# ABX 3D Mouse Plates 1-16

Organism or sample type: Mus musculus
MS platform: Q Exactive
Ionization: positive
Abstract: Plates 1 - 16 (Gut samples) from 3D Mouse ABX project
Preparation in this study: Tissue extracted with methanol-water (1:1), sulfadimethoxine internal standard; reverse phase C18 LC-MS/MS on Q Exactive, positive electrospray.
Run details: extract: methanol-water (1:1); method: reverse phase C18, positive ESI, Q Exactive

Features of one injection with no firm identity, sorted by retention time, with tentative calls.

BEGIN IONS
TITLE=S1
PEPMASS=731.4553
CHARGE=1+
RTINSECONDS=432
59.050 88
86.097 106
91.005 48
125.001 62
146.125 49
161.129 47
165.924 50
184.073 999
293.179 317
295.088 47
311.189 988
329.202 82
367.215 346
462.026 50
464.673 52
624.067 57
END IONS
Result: Fragments with one fitting formula: 86.097 C5H12N+, 59.050 C3H7O+.

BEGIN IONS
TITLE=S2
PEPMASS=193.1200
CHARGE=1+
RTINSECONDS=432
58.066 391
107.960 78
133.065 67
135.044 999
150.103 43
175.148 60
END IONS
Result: Ion C12H17O2+, likely [M+H]+ of C12H16O2; structure open.
Ranked candidates for C12H16O2 [M+H]+: Benzyl isovalerate, CC(C)CC(=O)OCc1ccccc1, p=23%; cyclododeca-3,11-diene-1,2-dione, O=C1C=CCCCCCCC=CC1=O, p=8%; [(3R)-4-ethenylideneoct-1-yn-3-yl] acetate, C#CC(OC(C)=O)C(=C=C)CCCC, p=3%; something else, p=66%

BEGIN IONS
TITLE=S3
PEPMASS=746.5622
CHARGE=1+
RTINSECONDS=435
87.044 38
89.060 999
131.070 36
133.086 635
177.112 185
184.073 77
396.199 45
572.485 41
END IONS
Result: Fragments: 177.112 C8H17O4+, 133.086 C6H13O3+, 89.060 C4H9O2+. Ion C37H80NO13+, likely [M+NH4]+ of C37H76O13; structure open. Likely class: Organooxygen compounds.
Ranked candidates for C37H76O13 [M+NH4]+: CCCCCCCCCCCCCOCCOCCOCCOCCOCCOCCOCCOCCOCCOCCOCCOCCO, p=46%; CC(C)CCCCCCCCCCOCCOCCOCCOCCOCCOCCOCCOCCOCCOCCOCCOCCO, p=4%; something else, p=50%

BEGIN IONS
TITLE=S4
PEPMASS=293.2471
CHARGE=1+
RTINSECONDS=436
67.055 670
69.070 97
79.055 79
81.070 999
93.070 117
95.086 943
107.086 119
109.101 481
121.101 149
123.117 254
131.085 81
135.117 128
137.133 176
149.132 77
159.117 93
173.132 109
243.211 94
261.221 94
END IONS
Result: A weak lead: FA 18:3 methyl ester, C19H32O2, [M+H]+.

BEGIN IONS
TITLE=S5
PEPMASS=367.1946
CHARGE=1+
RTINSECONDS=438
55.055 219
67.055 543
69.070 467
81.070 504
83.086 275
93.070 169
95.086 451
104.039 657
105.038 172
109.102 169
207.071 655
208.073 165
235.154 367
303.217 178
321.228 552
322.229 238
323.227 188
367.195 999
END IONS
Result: Fragments with one fitting formula: 95.086 C7H11+, 83.086 C6H11+, 81.070 C6H9+, 69.070 C5H9+, 67.055 C5H7+.

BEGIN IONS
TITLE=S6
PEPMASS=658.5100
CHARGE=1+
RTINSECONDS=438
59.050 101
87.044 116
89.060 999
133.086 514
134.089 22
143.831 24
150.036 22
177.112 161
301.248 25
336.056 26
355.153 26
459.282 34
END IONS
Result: Main product ions: 133.086 C6H13O3+, 89.060 C4H9O2+. Ion C33H72NO11+, likely [M+NH4]+ of C33H68O11; structure open.
Ranked candidates for C33H68O11 [M+NH4]+: C13-Alcohol-10-ethoxylate, CCCCCCCCCCCCCOCCOCCOCCOCCOCCOCCOCCOCCOCCOCCO, p=23%; CCCCCCCCCCCC(C)OCCOCCOCCOCCOCCOCCOCCOCCOCCOCCO, p=20%; CC(C)CCCCCCCCCCOCCOCCOCCOCCOCCOCCOCCOCCOCCOCCO, p=5%; something else, p=52%

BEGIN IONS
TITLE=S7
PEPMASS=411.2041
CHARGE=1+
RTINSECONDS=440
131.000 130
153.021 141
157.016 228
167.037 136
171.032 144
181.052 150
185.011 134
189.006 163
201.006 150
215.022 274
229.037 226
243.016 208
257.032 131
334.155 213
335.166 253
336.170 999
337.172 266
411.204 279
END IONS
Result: Likely metal adduct ion.

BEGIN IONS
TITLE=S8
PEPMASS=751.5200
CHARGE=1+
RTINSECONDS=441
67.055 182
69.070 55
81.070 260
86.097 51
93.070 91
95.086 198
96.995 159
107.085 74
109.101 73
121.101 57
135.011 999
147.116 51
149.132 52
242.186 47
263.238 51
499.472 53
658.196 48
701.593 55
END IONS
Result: Fragments with one fitting formula: 107.085 C8H11+, 95.086 C7H11+, 93.070 C7H9+, 81.070 C6H9+, 67.055 C5H7+.

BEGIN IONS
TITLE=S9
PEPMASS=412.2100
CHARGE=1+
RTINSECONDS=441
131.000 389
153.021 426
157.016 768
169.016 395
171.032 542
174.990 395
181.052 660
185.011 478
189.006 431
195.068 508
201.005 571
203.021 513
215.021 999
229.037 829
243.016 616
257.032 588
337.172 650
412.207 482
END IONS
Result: Likely metal adduct ion.

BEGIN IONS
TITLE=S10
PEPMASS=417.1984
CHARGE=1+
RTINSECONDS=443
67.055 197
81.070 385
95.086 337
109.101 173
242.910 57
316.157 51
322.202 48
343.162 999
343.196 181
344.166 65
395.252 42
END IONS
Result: Fragments with one fitting formula: 109.101 C8H13+, 95.086 C7H11+, 81.070 C6H9+, 67.055 C5H7+.

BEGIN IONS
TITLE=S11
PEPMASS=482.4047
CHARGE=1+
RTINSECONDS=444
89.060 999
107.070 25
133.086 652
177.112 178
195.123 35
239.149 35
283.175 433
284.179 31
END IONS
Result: Ion C25H56NO7+, likely [M+NH4]+ of C25H52O7; structure open. Likely class: Organooxygen compounds.
Ranked candidates for C25H52O7 [M+NH4]+: CCCCCCCCCCCCCOCCOCCOCCOCCOCCOCCO, p=27%; CCCCCCCCCCCC(C)OCCOCCOCCOCCOCCOCCO (in silico), p=8%; something else, p=65%

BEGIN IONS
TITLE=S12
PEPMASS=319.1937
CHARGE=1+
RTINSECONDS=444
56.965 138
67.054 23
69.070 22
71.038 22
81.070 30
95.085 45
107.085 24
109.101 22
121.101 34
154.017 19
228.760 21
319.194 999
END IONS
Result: Fragments with one fitting formula: 121.101 C9H13+, 107.085 C8H11+, 95.085 C7H11+, 81.070 C6H9+, 67.054 C5H7+.

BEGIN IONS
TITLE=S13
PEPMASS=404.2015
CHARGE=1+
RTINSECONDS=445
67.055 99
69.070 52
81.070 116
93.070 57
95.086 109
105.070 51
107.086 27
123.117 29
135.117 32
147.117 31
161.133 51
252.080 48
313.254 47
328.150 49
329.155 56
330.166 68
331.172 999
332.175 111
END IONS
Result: Fragments with one fitting formula: 95.086 C7H11+, 93.070 C7H9+, 81.070 C6H9+, 69.070 C5H9+, 67.055 C5H7+.

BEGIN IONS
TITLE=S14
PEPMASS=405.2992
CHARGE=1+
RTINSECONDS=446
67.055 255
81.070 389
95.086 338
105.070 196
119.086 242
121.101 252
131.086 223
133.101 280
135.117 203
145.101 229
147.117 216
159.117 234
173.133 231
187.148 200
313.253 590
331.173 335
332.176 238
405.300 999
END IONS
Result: Assigned ions: 313.253 C22H33O+, 95.086 C7H11+, 81.070 C6H9+. Ion C25H41O4+, likely [M+H]+ of C25H40O4; structure open. Likely class: Glycerolipids.

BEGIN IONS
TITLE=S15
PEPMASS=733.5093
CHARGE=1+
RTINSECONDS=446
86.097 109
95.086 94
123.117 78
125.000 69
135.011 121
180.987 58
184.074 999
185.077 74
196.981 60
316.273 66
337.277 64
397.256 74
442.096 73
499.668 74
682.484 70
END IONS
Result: Fragments with one fitting formula: 123.117 C9H15+, 95.086 C7H11+, 86.097 C5H12N+.

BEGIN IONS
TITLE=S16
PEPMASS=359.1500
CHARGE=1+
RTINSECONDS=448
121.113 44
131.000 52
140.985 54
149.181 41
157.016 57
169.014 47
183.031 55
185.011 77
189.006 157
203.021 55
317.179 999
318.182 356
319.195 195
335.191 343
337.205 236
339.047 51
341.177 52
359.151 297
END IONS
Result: Likely metal adduct ion. A better scan would help confirm this.

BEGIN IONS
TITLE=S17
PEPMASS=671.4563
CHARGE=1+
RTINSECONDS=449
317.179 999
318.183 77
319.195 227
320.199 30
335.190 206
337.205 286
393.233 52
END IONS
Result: Candidate ion formulas, none certain: C37H69O6P2+ 0.33.

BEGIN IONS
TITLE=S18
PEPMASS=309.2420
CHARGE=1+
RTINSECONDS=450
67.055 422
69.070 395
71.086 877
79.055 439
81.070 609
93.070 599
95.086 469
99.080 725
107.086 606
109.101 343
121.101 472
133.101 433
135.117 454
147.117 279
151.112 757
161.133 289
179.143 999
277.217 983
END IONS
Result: Mass differences fit CH4O to 277.217. A weak lead: FA 18:3;O methyl ester, C19H32O3, [M+H]+.

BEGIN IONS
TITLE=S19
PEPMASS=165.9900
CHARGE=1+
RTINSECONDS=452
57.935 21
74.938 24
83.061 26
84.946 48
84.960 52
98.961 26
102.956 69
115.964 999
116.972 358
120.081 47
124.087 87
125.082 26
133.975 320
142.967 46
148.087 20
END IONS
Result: Likely inorganic or metal-containing ion.

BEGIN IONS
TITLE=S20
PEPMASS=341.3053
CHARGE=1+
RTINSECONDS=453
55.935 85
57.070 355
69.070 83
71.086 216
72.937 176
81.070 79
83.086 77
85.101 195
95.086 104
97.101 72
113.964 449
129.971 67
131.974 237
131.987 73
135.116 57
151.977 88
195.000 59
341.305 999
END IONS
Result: Ion formula C21H41O3+; adduct and structure open.

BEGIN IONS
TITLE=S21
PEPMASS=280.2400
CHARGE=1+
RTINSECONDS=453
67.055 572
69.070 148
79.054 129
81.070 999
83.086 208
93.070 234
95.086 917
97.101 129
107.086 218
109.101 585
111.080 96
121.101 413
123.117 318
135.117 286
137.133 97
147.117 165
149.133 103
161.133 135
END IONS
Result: Fragments with one fitting formula: 121.101 C9H13+, 109.101 C8H13+, 95.086 C7H11+, 81.070 C6H9+, 67.055 C5H7+.

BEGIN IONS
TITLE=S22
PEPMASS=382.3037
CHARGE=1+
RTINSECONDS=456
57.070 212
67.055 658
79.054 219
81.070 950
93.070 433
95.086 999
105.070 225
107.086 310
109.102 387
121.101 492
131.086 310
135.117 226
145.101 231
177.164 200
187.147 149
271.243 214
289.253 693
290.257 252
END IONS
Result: A weak lead: MG 20:3, C23H40O4, [M+H]+. What was isolated is the M+1 isotope of that ion.

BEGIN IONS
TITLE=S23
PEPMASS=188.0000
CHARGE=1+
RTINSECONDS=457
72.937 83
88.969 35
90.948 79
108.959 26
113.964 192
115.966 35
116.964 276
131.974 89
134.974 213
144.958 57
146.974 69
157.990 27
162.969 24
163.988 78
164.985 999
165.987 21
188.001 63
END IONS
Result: Likely inorganic or metal-containing ion.

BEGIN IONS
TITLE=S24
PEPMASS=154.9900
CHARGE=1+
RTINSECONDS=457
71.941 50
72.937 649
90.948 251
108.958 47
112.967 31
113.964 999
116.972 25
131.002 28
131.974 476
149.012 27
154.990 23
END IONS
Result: Likely inorganic or metal-containing ion.

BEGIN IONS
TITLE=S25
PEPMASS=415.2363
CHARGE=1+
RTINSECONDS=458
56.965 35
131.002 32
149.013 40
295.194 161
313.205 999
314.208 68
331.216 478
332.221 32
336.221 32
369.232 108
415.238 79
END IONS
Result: Mass differences fit CH2O2 to 369.232. Candidate ion formulas, none certain: C19H35N4O4S+ 0.11.
